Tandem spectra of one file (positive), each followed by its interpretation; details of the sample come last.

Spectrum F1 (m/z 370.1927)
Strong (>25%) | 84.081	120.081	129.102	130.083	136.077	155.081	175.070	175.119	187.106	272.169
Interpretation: Small ions: 84.081 C5H10N+. Commonly read as 84.081 (lysine or pipecolate immonium), though other structures fit. No confident formula. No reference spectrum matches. tR 2.5 min.

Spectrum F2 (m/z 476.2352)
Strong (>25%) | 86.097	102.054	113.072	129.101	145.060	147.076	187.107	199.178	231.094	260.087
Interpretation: Small ions: 113.072 C5H9N2O+, 102.054 C4H8NO2+, 86.097 C5H12N+. No confident formula. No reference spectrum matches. tR 2.5 min.

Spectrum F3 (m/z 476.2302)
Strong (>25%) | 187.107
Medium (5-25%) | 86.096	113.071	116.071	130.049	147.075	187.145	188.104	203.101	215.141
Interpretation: Small ions: 147.075 C5H11N2O3+, 116.071 C5H10NO2+, 86.096 C5H12N+. Commonly read as 86.096 (leucine or isoleucine immonium), though other structures fit. No confident formula. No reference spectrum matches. tR 2.5 min.

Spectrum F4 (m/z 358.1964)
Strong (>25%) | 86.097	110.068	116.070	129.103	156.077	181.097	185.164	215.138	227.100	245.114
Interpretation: Small ions: 116.070 C5H10NO2+, 86.097 C5H12N+. Commonly read as 86.097 (leucine or isoleucine immonium), though other structures fit. Ranked ion formulas (unconfirmed): C16H28N3O6+, score 0.10. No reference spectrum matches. tR 2.5 min.

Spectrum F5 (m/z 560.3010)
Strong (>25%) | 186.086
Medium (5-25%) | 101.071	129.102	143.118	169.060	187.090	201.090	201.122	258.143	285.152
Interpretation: Small ions: 101.071 C4H9N2O+. No confident formula. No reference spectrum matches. tR 2.5 min.

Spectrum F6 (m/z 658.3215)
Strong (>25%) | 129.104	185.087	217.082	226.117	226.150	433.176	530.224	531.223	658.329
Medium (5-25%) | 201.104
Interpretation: Small ions: 129.104 C6H13N2O+. No confident formula. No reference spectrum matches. tR 2.5 min.

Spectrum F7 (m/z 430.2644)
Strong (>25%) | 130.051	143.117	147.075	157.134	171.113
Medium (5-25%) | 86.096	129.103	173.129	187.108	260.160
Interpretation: Likely formula C19H35N5O6 ([M+H]+, ion C19H36N5O6+). A better scan would help confirm this. Estimated probability 0.83. tR 2.6 min.
Annotated peaks: 86.096 C5H12N+; 129.103 C6H13N2O+; 130.051 C5H8NO3+; 147.075 C5H11N2O3+; 157.134 C8H17N2O+; 171.113 C8H15N2O2+; 173.129 C8H17N2O2+; 187.108 C8H15N2O3+; 260.160 C11H22N3O4+

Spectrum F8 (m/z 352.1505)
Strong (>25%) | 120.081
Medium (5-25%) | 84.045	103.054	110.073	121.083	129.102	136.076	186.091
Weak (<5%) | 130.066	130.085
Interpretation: Likely formula C16H21N3O6 ([M+H]+, ion C16H22N3O6+). Estimated probability 0.86. tR 2.6 min.
Annotated peaks: 84.045 C4H6NO+; 103.054 C8H7+; 120.081 C8H10N+; 129.102 C6H13N2O+; 130.066 C9H8N+; 130.085 C6H12NO2+; 136.076 C8H10NO+; 186.091 C12H12NO+

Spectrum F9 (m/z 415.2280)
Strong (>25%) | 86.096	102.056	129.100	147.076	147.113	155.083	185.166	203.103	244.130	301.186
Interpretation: Small ions: 102.056 C4H8NO2+, 86.096 C5H12N+. Commonly read as 86.096 (leucine or isoleucine immonium), though other structures fit. No confident formula. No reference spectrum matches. tR 2.6 min.

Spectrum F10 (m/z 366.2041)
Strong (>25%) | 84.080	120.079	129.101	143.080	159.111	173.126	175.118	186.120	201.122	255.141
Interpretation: Best ion formula, uncertain: C18H28N3O5+. A better scan would help confirm this. Estimated probability 0.71. tR 2.6 min.
Annotated peaks: 84.080 C5H10N+; 120.079 C8H10N+; 129.101 C6H13N2O+; 143.080 C6H11N2O2+; 159.111 C7H15N2O2+; 201.122 C9H17N2O3+; 255.141 C17H19O2+
Ranked candidates for C18H27N3O5 [M+H]+: Tyr-Leu-Ala, CC(C)CC(NC(=O)C(N)Cc1ccc(O)cc1)C(=O)NC(C)C(=O)O: 15%; Tyr-Ile-Ala, CCC(C)C(NC(=O)C(N)Cc1ccc(O)cc1)C(=O)NC(C)C(=O)O: 8%; Tyr-Ala-Leu, CC(C)CC(NC(=O)C(C)NC(=O)C(N)Cc1ccc(O)cc1)C(=O)O: 7%; Ile-Tyr-Ala, CCC(C)C(N)C(=O)NC(Cc1ccc(O)cc1)C(=O)NC(C)C(=O)O: 4%; Leu-Tyr-Ala, CC(C)CC(N)C(=O)NC(Cc1ccc(O)cc1)C(=O)NC(C)C(=O)O: 3%; none of these: 63%

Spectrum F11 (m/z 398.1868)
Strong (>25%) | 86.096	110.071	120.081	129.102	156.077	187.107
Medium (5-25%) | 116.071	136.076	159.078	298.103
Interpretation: Small ions: 116.071 C5H10NO2+, 86.096 C5H12N+. Commonly read as 86.096 (leucine or isoleucine immonium), though other structures fit. No confident formula. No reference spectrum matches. tR 2.6 min.

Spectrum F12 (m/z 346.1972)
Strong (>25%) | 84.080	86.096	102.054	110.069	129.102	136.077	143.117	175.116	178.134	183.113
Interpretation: Likely formula C15H27N3O6 ([M+H]+, ion C15H28N3O6+). A better scan would help confirm this. Estimated probability 0.86. tR 2.6 min.
Annotated peaks: 84.080 C5H10N+; 86.096 C5H12N+; 102.054 C4H8NO2+; 110.069 C5H8N3+; 129.102 C6H13N2O+; 136.077 C8H10NO+; 143.117 C7H15N2O+; 178.134 C10H16N3+; 183.113 C9H15N2O2+
Ranked candidates for C15H27N3O6 [M+H]+: Glu-Val-Val, CC(C)C(NC(=O)C(NC(=O)C(N)CCC(=O)O)C(C)C)C(=O)O: 30%; none of these: 70%

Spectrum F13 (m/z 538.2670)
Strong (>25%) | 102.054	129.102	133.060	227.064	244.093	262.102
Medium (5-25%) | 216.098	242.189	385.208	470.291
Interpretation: Small ions: 102.054 C4H8NO2+. No confident formula. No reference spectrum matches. tR 2.7 min.

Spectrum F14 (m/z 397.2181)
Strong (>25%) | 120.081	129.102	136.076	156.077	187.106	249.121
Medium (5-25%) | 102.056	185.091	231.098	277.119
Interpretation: Small ions: 102.056 C4H8NO2+. No confident formula. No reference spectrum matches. tR 2.7 min.

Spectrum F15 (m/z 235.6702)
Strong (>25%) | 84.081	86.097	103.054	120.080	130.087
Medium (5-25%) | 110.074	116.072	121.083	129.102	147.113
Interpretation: No confident formula. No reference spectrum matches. tR 2.7 min.

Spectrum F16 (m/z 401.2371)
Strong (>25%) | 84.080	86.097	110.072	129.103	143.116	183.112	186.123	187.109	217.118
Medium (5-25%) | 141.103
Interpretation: Small ions: 86.097 C5H12N+, 84.080 C5H10N+. Commonly read as 86.097 (leucine or isoleucine immonium), 84.080 (lysine or pipecolate immonium), though other structures fit. No confident formula. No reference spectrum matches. tR 2.7 min.

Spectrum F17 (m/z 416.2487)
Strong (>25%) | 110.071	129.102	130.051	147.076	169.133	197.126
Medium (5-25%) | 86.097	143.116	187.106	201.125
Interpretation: Small ions: 86.097 C5H12N+. Commonly read as 86.097 (leucine or isoleucine immonium), though other structures fit. No confident formula. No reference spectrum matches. tR 2.7 min.

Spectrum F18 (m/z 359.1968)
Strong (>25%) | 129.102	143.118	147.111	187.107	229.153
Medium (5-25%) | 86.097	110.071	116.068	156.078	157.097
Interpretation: Small ions: 147.111 C6H15N2O2+, 86.097 C5H12N+. Commonly read as 86.097 (leucine or isoleucine immonium), though other structures fit. No confident formula. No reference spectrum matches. tR 2.7 min.

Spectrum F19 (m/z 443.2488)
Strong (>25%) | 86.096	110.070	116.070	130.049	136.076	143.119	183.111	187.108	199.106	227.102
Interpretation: Likely formula C20H34N4O7 ([M+H]+, ion C20H35N4O7+). A better scan would help confirm this. Estimated probability 0.88. tR 2.7 min.
Annotated peaks: 86.096 C5H12N+; 110.070 C5H8N3+; 116.070 C5H10NO2+; 136.076 C8H10NO+; 143.119 C7H15N2O+; 183.111 C9H15N2O2+; 187.108 C8H15N2O3+; 227.102 C10H15N2O4+
Ranked candidates for C20H34N4O7 [M+H]+: CC(C)C(N)C(=O)NC(C(=O)NC(CCC(=O)O)C(=O)N1CCCC1C(=O)O)C(C)C (in silico): 12%; CCC(C)C(NC(=O)C(C)(C)N)C(=O)NC(CCC(=O)O)C(=O)N1CCCC1C(=O)O (in silico): 3%; none of these: 85%

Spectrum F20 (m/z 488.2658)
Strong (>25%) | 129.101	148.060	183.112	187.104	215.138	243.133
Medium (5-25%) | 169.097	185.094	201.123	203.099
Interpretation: No confident formula. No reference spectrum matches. tR 2.8 min.

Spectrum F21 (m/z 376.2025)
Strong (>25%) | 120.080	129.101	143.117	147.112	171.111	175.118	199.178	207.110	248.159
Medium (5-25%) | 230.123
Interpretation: No confident formula. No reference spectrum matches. tR 2.8 min.

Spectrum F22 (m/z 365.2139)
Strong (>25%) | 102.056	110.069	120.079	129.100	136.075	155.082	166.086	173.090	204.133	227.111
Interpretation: Small ions: 102.056 C4H8NO2+. No confident formula. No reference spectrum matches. tR 2.8 min.

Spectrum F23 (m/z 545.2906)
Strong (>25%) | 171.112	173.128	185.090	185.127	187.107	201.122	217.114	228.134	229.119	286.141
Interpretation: Best ion formula, uncertain: C23H41N6O9+. A better scan would help confirm this. Estimated probability 0.54. tR 2.8 min.
Annotated peaks: 173.128 C8H17N2O2+; 185.127 C9H17N2O2+; 187.107 C8H15N2O3+; 201.122 C9H17N2O3+; 228.134 C10H18N3O3+

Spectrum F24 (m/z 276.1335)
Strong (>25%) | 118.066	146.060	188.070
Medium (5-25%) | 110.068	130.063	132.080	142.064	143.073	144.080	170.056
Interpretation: [M+H]+ of C14H17N3O3; a weak lead is Alanyl-tryptophan, CC(N)C(=O)NC(Cc1c[nH]c2ccccc12)C(=O)O or something close to it. Class: Carboxylic acids and derivatives. Estimated probability 0.67. tR 2.8 min.
Annotated peaks: 118.066 C8H8N+; 132.080 C9H10N+; 142.064 C10H8N+; 144.080 C10H10N+; 146.060 C9H8NO+; 170.056 C6H8N3O3+; 188.070 C11H10NO2+
Ranked candidates for C14H17N3O3 [M+H]+: Alanyl-tryptophan, CC(N)C(=O)NC(Cc1c[nH]c2ccccc12)C(=O)O: 67%; none of these: 33%

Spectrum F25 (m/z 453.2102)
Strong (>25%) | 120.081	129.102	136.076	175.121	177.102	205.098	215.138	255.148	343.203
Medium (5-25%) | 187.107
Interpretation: Best ion formula, uncertain: C24H29N4O5+. A better scan would help confirm this. Estimated probability 0.63. tR 2.8 min.
Annotated peaks: 120.081 C8H10N+; 129.102 C6H13N2O+; 136.076 C8H10NO+; 177.102 C10H13N2O+; 187.107 C8H15N2O3+; 205.098 C11H13N2O2+; 215.138 C10H19N2O3+; 343.203 C20H27N2O3+

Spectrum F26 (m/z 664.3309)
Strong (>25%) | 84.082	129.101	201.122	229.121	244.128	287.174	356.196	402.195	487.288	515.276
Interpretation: Small ions: 84.082 C5H10N+. Commonly read as 84.082 (lysine or pipecolate immonium), though other structures fit. No confident formula. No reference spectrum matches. tR 2.9 min.

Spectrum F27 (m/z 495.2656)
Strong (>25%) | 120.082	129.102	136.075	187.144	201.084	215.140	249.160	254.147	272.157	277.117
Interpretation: No confident formula. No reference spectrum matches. tR 2.9 min.

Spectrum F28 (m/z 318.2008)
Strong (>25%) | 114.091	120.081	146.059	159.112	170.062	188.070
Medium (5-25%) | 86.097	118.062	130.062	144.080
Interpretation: Likely formula C14H27N3O5 ([M+H]+, ion C14H28N3O5+). A better scan would help confirm this. Estimated probability 0.85. tR 2.9 min.
Annotated peaks: 86.097 C5H12N+; 114.091 C6H12NO+; 120.081 C8H10N+; 144.080 C10H10N+; 146.059 C9H8NO+; 159.112 C7H15N2O2+

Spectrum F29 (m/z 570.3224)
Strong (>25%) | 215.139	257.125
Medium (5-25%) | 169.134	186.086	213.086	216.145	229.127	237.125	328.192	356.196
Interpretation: Best ion formula, uncertain: C25H44N7O8+. A better scan would help confirm this. Estimated probability 0.73. tR 2.9 min.
Annotated peaks: 169.134 C9H17N2O+; 186.086 C7H12N3O3+; 215.139 C10H19N2O3+; 356.196 C15H26N5O5+

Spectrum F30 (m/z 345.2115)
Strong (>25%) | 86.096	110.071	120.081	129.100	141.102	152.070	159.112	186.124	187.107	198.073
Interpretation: Small ions: 86.096 C5H12N+. Commonly read as 86.096 (leucine or isoleucine immonium), though other structures fit. No confident formula. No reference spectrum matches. tR 2.9 min.

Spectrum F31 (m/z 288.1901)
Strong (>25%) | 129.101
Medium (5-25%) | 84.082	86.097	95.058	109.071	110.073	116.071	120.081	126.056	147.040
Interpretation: Small ions: 116.071 C5H10NO2+, 86.097 C5H12N+, 84.082 C5H10N+. Commonly read as 86.097 (leucine or isoleucine immonium), 84.082 (lysine or pipecolate immonium), though other structures fit. No confident formula. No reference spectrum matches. tR 2.9 min.

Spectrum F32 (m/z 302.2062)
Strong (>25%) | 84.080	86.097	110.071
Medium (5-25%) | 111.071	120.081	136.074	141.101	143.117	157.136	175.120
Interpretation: Best ion formula, uncertain: C14H28N3O4+. A better scan would help confirm this. Estimated probability 0.57. tR 2.9 min.
Annotated peaks: 84.080 C5H10N+; 86.097 C5H12N+; 110.071 C5H8N3+; 120.081 C8H10N+; 141.101 C7H13N2O+; 143.117 C7H15N2O+
Ranked candidates for C14H27N3O4 [M+H]+: Leu-Ala-Val, CC(C)CC(N)C(=O)NC(C)C(=O)NC(C(=O)O)C(C)C: 19%; Ile-Ala-Val, CCC(C)C(N)C(=O)NC(C)C(=O)NC(C(=O)O)C(C)C: 7%; Ala-Ile-Val, CCC(C)C(NC(=O)C(C)N)C(=O)NC(C(=O)O)C(C)C: 4%; Ala-Leu-Val, CC(C)CC(NC(=O)C(C)N)C(=O)NC(C(=O)O)C(C)C: 3%; none of these: 67%

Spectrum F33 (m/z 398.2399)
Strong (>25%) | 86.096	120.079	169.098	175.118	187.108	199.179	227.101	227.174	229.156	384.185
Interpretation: Small ions: 86.096 C5H12N+. Commonly read as 86.096 (leucine or isoleucine immonium), though other structures fit. No confident formula. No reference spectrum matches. tR 3.0 min.

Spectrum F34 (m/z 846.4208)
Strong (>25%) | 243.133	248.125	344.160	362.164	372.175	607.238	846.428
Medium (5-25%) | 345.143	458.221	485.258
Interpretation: No confident formula. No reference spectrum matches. tR 3.0 min.

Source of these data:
Organism: Mus musculus
MS platform: maXis
Preparation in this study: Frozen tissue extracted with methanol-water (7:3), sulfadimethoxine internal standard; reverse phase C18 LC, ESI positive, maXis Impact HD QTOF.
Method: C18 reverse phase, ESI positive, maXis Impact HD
Health: healthy
Background: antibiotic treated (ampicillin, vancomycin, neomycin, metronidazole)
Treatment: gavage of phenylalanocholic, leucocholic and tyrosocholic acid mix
Extract: methanol-water (7:3)
Material: duodenum
Title: Antibiotic Mice All Tissue
MassIVE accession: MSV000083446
